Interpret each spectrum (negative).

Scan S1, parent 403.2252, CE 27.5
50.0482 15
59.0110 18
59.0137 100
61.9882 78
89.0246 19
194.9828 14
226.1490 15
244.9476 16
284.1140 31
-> Low-mass fragments fit 89.0246 C3H5O3-, 59.0137 C2H3O2-. Often a marker: 89.0246 (lactate); isomers are possible. No formula scored well. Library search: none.

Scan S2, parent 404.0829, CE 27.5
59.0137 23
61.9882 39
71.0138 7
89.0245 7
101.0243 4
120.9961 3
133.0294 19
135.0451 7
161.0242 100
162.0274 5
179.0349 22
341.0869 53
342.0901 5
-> Tentative composition C15H18NO12-.
Annotated peaks: 59.0137 = C2H3O2- | 71.0138 = C3H3O2- | 89.0245 = C3H5O3- | 101.0243 = C4H5O3- | 133.0294 = C8H5O2- | 135.0451 = C8H7O2- | 161.0242 = C9H5O3- | 179.0349 = C9H7O4-

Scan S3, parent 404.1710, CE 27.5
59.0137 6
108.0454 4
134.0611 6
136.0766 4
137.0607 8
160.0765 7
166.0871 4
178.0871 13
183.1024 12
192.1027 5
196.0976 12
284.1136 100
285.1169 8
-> Tentative composition C21H26NO7-.

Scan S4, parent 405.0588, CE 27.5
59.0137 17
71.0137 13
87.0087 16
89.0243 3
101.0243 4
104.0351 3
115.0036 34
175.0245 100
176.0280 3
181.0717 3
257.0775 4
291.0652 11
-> Low-mass fragments fit 115.0036 C4H3O4-, 87.0087 C3H3O3-, 71.0137 C3H3O2-, 59.0137 C2H3O2-. No formula scored well. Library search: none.

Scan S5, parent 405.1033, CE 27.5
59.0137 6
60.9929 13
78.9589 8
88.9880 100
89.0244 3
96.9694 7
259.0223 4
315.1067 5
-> C16H21O12-; most likely C16H22O12 as [M-H]-. No structure assigned.
Annotated peaks: 59.0137 = C2H3O2- | 60.9929 = CHO3- | 88.9880 = C2HO4-

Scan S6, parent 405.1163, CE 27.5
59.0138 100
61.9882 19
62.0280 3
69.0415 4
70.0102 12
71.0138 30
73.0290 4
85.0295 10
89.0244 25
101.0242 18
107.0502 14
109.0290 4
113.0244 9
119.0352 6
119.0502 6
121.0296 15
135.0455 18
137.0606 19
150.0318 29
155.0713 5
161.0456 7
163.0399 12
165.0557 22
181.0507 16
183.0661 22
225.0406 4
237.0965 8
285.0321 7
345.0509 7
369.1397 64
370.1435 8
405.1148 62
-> Mass differences fit HCl to 369.1397. Low-mass fragments fit 119.0352 C4H7O4-, 113.0244 C5H5O3-, 107.0502 C7H7O-, 101.0242 C4H5O3-, 89.0244 C3H5O3-, 85.0295 C4H5O2-, 71.0138 C3H3O2-, 59.0138 C2H3O2-. Often a marker: 89.0244 (lactate); isomers are possible. No formula scored well. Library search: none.

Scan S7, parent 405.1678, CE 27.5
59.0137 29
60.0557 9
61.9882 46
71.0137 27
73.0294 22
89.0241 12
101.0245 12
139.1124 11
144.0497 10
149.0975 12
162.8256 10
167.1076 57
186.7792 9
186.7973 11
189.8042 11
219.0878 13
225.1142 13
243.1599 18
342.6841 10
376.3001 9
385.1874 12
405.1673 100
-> Low-mass fragments fit 149.0975 C10H13O-, 101.0245 C4H5O3-, 89.0241 C3H5O3-, 73.0294 C3H5O2-, 71.0137 C3H3O2-, 59.0137 C2H3O2-. Often a marker: 89.0241 (lactate); isomers are possible. No formula scored well. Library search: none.

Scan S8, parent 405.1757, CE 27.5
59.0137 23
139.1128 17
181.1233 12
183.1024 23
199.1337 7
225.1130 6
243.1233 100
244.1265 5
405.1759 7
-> C18H29O10-; most likely C18H30O10 as [M-H]-. No structure assigned.

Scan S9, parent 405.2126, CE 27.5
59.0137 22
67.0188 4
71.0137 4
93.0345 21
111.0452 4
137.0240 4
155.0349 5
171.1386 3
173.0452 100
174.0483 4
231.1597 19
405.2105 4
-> Tentative composition C19H33O9-.
Annotated peaks: 59.0137 = C2H3O2- | 71.0137 = C3H3O2- | 93.0345 = C6H5O- | 111.0452 = C6H7O2- | 155.0349 = C7H7O4- | 173.0452 = C7H9O5- | 405.2105 = precursor

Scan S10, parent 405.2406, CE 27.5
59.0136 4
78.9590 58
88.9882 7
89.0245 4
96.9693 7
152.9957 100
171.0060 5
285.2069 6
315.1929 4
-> Formula candidates: C20H38O6P- (81% of fragment height). Top candidate: [M-H]- of C20H39O6P. Under C20H38O6P-: main product ions: 171.0060 C3H8O6P-, 152.9957 C3H6O5P-, 96.9693 H2O4P-, 78.9590 O3P-. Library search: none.

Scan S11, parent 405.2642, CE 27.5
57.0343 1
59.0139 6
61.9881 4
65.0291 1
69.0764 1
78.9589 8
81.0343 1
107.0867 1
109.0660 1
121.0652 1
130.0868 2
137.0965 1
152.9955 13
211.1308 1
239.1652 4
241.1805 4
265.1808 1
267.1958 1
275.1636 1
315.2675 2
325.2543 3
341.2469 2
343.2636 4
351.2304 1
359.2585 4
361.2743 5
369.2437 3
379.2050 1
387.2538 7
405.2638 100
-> Tentative composition C24H37O5-.

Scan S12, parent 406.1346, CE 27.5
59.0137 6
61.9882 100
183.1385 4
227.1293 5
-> Low-mass fragments fit 59.0137 C2H3O2-. Formula candidates: C16H24NO11- (85% of fragment height). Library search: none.

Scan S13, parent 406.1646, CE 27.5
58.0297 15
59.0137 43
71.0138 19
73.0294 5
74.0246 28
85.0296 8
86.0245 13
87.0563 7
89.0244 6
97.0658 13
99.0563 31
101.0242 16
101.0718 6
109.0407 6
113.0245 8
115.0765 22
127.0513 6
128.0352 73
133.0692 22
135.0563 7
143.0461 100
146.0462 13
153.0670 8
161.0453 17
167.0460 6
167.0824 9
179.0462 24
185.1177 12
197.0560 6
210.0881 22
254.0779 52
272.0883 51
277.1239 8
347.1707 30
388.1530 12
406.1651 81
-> [M-H]- of C16H29N3O7S; a weak lead is CCCCCC(O)SCC(NC(=O)CCC(N)C(=O)O)C(=O)NCC(=O)O or something close to it. Likely class: Carboxylic acids and derivatives.
Annotated peaks: 58.0297 = C2H4NO- | 59.0137 = C2H3O2- | 71.0138 = C3H3O2- | 73.0294 = C3H5O2- | 74.0246 = C2H4NO2- | 85.0296 = C4H5O2- | 86.0245 = C3H4NO2- | 87.0563 = C3H7N2O- | 89.0244 = C3H5O3- | 97.0658 = C6H9O- | 99.0563 = C4H7N2O- | 101.0242 = C4H5O3- | 101.0718 = C4H9N2O- | 109.0407 = C5H5N2O- | 113.0245 = C5H5O3- | 115.0765 = C6H11O2- | 127.0513 = C5H7N2O2- | 128.0352 = C5H6NO3- | 133.0692 = C6H13OS- | 135.0563 = C7H7N2O- | 143.0461 = C5H7N2O3- | 146.0462 = C5H8NO4- | 153.0670 = C7H9N2O2- | 161.0453 = C6H9O5- | 167.0460 = C7H7N2O3- | 167.0824 = C8H11N2O2- | 179.0462 = C8H7N2O3- | 210.0881 = C9H12N3O3- | 277.1239 = C11H21N2O4S- | 347.1707 = C14H25N3O7-• | 406.1651 = precursor

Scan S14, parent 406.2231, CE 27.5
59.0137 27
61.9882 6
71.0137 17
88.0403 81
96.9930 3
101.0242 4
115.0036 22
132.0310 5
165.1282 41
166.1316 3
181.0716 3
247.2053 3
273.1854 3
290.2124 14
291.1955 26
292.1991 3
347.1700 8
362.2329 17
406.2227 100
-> Mass differences fit CO2 to 362.2329. Low-mass fragments fit 115.0036 C4H3O4-, 88.0403 C3H6NO2-, 71.0137 C3H3O2-, 59.0137 C2H3O2-. No formula scored well. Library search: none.

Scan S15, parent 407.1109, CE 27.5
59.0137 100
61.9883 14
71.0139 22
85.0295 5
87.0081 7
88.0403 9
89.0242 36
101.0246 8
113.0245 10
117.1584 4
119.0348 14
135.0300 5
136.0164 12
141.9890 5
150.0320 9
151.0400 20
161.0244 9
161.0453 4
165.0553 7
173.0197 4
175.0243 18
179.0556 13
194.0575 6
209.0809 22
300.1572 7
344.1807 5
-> Low-mass fragments fit 151.0400 C8H7O3-, 113.0245 C5H5O3-, 101.0246 C4H5O3-, 89.0242 C3H5O3-, 88.0403 C3H6NO2-, 71.0139 C3H3O2-, 59.0137 C2H3O2-. Often a marker: 89.0242 (lactate); isomers are possible. No formula scored well. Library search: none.

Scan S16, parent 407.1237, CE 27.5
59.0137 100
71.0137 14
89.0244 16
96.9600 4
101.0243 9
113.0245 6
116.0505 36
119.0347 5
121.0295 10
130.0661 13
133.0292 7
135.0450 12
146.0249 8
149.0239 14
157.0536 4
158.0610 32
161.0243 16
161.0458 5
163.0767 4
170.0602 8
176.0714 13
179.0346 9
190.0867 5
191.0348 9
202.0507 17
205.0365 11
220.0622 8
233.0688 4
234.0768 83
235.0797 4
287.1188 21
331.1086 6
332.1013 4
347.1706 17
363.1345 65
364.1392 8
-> Mass differences fit CO2 to 363.1345. Low-mass fragments fit 130.0661 C9H8N-, 116.0505 C8H6N-, 113.0245 C5H5O3-, 101.0243 C4H5O3-, 89.0244 C3H5O3-, 71.0137 C3H3O2-, 59.0137 C2H3O2-. Often a marker: 89.0244 (lactate); isomers are possible. No formula scored well. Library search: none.

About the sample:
Source given for the study: Osmanthus fragrans
Instrument: Q Exactive
Study: Reference metabolome of Osmanthus fragrans, several tissues, redundant spectra removed
